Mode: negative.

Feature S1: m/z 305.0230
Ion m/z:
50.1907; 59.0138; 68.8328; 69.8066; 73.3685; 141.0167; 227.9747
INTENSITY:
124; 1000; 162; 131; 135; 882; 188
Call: Reads as salt cluster ion (C8H12O8Na3-). (p = 0.97) The spectrum may be mixed. Elutes at 21.7 min. Energy setting: 30.

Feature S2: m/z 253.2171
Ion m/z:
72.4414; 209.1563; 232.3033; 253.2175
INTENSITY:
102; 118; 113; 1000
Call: The ion is C16H29O2-. A better scan would help confirm this. Elutes at 21.7 min. Energy setting: 30.

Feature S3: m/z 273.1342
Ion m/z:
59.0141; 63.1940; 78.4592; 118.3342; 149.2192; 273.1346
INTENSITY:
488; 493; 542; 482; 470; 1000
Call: Best ion formula, uncertain: C13H21O6-. A better scan would help confirm this. Much of the strong signal is not assigned to this ion. Elutes at 21.7 min. Energy setting: 30.

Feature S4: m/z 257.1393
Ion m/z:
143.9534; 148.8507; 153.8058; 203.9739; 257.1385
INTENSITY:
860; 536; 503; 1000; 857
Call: The ion is C13H21O5-. A better scan would help confirm this. The spectrum may be mixed. Elutes at 21.7 min. Energy setting: 30.

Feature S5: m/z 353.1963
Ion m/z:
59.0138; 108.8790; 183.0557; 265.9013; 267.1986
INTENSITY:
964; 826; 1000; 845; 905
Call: The ion is C19H29O6-. A better scan would help confirm this. Much of the strong signal is not assigned to this ion. Elutes at 21.7 min. Energy setting: 30.

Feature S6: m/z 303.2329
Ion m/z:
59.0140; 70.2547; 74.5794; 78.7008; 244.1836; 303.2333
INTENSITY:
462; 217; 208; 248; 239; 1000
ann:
C2H3O2-; -; -; -; C17H24O-•; C20H31O2- precursor
Call: The ion is C20H31O2-. A better scan would help confirm this. (p = 0.97) The spectrum may be mixed. Elutes at 21.7 min. Energy setting: 30.

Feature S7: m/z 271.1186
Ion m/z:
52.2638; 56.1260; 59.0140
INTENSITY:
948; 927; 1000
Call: The ion is C13H19O6-. A better scan would help confirm this. The spectrum may be mixed. Elutes at 21.7 min. Energy setting: 30.

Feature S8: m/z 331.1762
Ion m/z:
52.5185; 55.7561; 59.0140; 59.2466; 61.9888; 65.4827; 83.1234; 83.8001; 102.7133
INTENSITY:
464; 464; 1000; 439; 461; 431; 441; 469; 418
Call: Best ion formula, uncertain: C16H27O7-. A better scan would help confirm this. Much of the strong signal is not assigned to this ion. Elutes at 21.7 min. Energy setting: 30.

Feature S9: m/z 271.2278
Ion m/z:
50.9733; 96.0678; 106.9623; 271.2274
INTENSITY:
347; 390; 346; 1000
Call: Best ion formula, uncertain: C16H31O3-. Another ion of the same compound would help confirm this. Much of the strong signal is not assigned to this ion. The spectrum may be mixed. Elutes at 21.7 min. Energy setting: 30.

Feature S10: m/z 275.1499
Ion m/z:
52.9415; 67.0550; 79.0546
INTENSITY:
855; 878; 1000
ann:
-; C5H7-; C6H7- (loss of C7H16O6)
Call: Best ion formula, uncertain: C13H23O6-. (p = 0.70). Elutes at 21.7 min. Energy setting: 30.

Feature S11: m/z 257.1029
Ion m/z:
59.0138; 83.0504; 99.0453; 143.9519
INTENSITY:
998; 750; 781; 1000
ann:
C2H3O2- (loss of C10H14O4); C5H7O- (loss of C7H10O5); C5H7O2- (loss of C7H10O4); -
Call: Best ion formula, uncertain: C12H17O6-. (p = 0.86) The spectrum may be mixed. Elutes at 21.7 min. Energy setting: 30.
Ranked candidates for C12H18O6 [M-H]-: 8alpha-Acetoxy-5alpha-hydroxy-7-oxodecan-10-olide, CC(=O)OC1CC(C)OC(=O)CCC(O)CC1=O, p=0.06; COC(=O)C1C(=O)CC(C)(O)C(C(=O)OC)C1C, p=0.05; CC(=O)OC1C(=O)CC2(COC(C)(C)O2)CC1O, p=0.04; not listed, p=0.85

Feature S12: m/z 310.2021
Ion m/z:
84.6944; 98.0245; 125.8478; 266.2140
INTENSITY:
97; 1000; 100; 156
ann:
-; C4H4NO2-; -; -
Call: The ion is C17H28NO4-. (p = 0.96). Elutes at 21.7 min. Energy setting: 30.

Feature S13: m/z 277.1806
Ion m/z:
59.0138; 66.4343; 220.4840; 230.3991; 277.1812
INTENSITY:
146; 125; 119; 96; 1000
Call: Best ion formula, uncertain: C17H25O3-. A better scan would help confirm this. Elutes at 21.7 min. Energy setting: 30.

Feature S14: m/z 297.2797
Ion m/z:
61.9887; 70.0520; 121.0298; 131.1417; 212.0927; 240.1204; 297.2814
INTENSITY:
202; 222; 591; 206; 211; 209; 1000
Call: Best ion formula, uncertain: C19H37O2-. The spectrum may be mixed. Elutes at 21.8 min. Energy setting: 30.

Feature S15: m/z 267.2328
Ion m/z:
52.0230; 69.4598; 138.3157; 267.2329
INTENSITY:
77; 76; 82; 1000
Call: Best ion formula, uncertain: C17H31O2-. A better scan would help confirm this. Elutes at 21.8 min. Energy setting: 30.

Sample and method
Organism or sample type: Caenorhabditis elegans
MS platform: Thermo Orbitrap ID-X Tribrid
Sample metadata: genotype: osm-8(dr170) mutant; material: whole worms (day 1 adults); method: negative mode lipidomics, C18; time: day 1 adult; medium: NGM plates with OP50, 51 mM NaCl; sample source: C.Elegans tissue
Dataset: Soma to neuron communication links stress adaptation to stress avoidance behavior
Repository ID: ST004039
